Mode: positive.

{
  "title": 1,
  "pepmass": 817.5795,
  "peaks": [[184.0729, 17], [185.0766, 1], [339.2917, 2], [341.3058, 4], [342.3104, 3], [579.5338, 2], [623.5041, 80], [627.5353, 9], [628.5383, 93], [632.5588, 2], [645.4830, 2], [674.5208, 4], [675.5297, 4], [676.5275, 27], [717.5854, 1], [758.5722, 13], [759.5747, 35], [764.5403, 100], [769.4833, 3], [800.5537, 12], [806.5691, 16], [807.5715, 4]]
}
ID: Tentative composition C44H83NO10P+. The selected precursor is its M+1 isotope peak. Elutes at 6.1 min.

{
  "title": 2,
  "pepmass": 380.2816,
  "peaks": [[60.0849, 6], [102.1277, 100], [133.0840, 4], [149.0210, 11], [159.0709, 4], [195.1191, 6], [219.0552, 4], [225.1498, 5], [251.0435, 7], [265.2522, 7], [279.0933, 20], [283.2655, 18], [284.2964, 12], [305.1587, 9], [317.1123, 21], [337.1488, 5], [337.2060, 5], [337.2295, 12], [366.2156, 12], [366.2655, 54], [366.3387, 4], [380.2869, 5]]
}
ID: Tentative composition C22H38NO4+. A better scan would help confirm this. Elutes at 3.1 min.

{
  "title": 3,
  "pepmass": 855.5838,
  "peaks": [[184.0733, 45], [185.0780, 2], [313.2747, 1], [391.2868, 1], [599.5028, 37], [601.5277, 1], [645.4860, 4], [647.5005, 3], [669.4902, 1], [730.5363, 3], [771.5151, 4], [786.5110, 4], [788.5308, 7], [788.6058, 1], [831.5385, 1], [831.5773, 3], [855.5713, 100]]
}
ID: Tentative composition C46H84N2O10P+. Elutes at 5.4 min.
Annotated peaks: 771.5151: C42H76O10P+ (C4H8N2 lost) | 730.5363: C40H77NO8P+ (C6H7NO2 lost) | 184.0733: C5H15NO4P+

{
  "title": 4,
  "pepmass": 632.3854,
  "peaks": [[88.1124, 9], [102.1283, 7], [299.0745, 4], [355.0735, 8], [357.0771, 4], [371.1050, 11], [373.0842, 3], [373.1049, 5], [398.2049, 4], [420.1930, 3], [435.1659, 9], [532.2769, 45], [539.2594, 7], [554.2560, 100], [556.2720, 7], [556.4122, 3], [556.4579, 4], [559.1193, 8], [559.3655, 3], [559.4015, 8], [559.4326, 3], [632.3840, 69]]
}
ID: Low-mass fragments fit 102.1283 C6H16N+, 88.1124 C5H14N+. Elutes at 3.0 min.

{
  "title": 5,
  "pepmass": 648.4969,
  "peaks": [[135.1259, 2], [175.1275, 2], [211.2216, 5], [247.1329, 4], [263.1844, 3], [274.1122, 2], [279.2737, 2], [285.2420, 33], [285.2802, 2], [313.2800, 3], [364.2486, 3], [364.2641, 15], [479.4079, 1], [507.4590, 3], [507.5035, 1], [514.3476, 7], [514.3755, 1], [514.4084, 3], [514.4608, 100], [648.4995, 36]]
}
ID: Tentative composition C35H71NO7P+. Elutes at 6.4 min.
Annotated peaks: 648.4995: C35H71NO7P+ (precursor) | 514.4608: C34H60NO2+ (CH11O5P lost) | 285.2420: C17H33O3+ | 247.1329: C15H19O3+

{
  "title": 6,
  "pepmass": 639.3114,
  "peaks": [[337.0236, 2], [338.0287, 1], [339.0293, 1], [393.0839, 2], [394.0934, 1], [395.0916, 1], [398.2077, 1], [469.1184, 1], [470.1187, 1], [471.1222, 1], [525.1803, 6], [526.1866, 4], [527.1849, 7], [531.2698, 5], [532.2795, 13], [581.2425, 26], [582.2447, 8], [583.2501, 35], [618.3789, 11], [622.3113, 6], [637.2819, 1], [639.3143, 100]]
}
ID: Candidate ion formulas, none certain: C31H47N2O12+ (score 0.09, explains 71%). Losses from the precursor: C4H8 to 583.2501. Elutes at 2.6 min.

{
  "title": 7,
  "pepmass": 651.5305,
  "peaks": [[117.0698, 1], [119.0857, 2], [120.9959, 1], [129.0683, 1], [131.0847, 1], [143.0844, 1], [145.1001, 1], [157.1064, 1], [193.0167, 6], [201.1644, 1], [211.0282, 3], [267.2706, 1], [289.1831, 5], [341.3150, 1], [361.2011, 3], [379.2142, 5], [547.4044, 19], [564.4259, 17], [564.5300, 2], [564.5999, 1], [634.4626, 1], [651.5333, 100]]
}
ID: Low-mass fragments fit 131.0847 C10H11+, 119.0857 C9H11+. Elutes at 5.9 min.

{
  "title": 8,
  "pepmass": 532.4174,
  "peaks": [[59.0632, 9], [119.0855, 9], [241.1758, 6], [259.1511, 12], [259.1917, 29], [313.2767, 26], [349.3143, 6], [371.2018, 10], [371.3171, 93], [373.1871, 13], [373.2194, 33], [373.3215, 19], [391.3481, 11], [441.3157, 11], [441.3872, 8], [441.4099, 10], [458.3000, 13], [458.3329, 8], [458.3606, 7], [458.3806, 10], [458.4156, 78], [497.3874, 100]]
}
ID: Losses from the precursor: C2H2O3 to 458.4156. Low-mass fragments fit 119.0855 C9H11+. Elutes at 4.2 min.

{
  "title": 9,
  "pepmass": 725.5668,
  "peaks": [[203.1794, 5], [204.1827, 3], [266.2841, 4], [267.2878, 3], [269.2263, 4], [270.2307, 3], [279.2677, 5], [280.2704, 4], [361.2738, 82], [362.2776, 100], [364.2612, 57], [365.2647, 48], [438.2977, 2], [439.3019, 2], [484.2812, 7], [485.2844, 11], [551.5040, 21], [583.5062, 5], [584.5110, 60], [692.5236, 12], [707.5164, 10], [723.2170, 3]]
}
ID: Candidate ion formulas, none certain: C41H77N2O8+ (score 0.31, explains 85%). Elutes at 6.7 min.

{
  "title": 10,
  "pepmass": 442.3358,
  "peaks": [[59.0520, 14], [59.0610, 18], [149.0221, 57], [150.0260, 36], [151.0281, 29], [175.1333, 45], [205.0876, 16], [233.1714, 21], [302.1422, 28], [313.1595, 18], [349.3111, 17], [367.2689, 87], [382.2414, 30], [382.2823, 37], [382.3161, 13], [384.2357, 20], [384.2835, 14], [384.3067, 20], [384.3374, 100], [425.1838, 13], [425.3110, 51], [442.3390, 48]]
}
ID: Low-mass fragments fit 59.0610 C2H7N2+. Elutes at 3.0 min.

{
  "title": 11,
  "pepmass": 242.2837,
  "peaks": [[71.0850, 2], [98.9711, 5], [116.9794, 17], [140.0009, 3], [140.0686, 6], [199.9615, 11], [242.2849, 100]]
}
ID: Tentative composition C16H36N+. Elutes at 3.1 min.

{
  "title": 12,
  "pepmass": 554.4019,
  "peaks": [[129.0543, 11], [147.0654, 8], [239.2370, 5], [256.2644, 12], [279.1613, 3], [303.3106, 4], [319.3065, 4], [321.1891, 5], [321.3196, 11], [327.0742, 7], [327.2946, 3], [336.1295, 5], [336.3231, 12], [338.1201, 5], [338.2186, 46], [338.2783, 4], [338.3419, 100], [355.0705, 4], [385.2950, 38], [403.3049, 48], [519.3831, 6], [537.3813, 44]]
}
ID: Candidate ion formulas, none certain: C29H57NNaO7+ (score 0.09, explains 66%). Elutes at 3.8 min.

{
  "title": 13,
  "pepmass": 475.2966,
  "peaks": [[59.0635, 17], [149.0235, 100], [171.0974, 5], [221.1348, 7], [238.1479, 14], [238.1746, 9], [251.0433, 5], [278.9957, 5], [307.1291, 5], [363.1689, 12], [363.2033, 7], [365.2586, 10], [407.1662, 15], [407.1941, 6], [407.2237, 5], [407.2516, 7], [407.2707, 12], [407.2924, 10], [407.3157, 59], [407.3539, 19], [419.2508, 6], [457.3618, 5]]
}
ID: Tentative composition C28H44O4P+. Elutes at 3.5 min.

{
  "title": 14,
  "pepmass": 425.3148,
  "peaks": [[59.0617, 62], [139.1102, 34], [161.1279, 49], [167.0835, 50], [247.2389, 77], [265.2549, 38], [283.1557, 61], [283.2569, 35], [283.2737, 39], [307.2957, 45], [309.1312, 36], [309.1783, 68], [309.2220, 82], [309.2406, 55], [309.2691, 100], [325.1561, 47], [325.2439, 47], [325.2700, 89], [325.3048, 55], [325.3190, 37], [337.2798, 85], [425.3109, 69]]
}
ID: No annotation. Elutes at 3.0 min.

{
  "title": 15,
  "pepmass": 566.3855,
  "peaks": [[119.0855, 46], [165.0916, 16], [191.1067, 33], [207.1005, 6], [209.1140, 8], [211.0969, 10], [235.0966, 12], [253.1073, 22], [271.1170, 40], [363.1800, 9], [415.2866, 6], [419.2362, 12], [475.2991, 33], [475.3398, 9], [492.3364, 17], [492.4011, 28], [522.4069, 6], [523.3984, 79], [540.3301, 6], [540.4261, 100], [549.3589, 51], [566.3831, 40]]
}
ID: Losses from the precursor: NH3 to 549.3589. Low-mass fragments fit 165.0916 C10H13O2+, 119.0855 C9H11+. Elutes at 3.5 min.

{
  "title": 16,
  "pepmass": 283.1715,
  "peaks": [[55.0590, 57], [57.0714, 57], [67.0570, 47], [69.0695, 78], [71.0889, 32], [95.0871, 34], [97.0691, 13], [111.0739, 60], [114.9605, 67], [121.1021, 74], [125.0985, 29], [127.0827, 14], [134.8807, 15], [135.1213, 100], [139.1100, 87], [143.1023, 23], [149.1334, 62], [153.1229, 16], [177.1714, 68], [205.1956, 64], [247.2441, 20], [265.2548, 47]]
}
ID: Low-mass fragments fit 69.0695 C5H9+. Elutes at 3.0 min.

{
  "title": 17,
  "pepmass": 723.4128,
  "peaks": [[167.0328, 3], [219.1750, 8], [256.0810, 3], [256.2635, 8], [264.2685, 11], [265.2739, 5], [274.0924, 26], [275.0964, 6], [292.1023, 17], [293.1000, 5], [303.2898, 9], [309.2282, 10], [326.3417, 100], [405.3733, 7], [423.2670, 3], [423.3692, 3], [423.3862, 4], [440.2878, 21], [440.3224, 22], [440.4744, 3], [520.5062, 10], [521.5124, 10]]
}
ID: Not annotated. Elutes at 4.1 min.

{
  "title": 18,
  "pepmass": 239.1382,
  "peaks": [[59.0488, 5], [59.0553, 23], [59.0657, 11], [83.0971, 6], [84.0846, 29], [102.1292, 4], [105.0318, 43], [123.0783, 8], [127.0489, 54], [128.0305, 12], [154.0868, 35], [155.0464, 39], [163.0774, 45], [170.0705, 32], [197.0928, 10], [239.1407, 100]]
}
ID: Low-mass fragments fit 154.0868 C8H12NO2+, 59.0488 C3H7O+. Elutes at 3.6 min.

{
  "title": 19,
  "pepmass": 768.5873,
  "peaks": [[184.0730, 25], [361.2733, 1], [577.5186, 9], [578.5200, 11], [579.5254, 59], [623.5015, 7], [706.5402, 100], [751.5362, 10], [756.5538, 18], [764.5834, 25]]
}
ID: Tentative composition C42H84NNaO7P+. Some main peaks are unassigned, so the spectrum may be mixed. Elutes at 5.9 min.

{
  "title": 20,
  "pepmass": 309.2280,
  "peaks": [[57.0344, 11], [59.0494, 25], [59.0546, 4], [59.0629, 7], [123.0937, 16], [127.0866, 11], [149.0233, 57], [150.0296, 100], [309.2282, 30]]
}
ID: Tentative composition C15H33O6+. This spectrum alone may not be enough to confirm it. Some main peaks are unassigned, so the spectrum may be mixed. Elutes at 5.3 min.

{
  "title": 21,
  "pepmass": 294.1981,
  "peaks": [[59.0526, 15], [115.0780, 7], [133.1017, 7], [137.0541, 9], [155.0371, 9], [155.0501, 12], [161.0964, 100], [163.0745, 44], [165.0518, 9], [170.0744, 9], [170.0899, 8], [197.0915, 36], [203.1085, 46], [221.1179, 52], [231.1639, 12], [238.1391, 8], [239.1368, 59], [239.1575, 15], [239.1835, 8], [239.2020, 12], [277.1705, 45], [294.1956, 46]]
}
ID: Losses from the precursor: NH3 to 277.1705. Low-mass fragments fit 133.1017 C10H13+. Elutes at 3.6 min.

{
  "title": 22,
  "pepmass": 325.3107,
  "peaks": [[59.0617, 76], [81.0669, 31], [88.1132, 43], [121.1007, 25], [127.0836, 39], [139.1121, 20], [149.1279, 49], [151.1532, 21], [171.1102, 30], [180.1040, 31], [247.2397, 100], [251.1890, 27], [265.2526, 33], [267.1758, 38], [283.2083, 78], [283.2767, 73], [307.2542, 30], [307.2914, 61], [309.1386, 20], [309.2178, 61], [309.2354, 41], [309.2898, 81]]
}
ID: Low-mass fragments fit 139.1121 C9H15O+, 121.1007 C9H13+. Elutes at 3.0 min.

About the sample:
Sample origin: Mus musculus
This injection: sex: female; time: 1 year old; method: QTOF positive mode; material: retinal tissue
Study: Metabolomics Workbench ST000681 - GNPS - Retinal tissue knockout to study efflux of cholesterol (AGCA1/G1 double KO - TY and LysM cre)
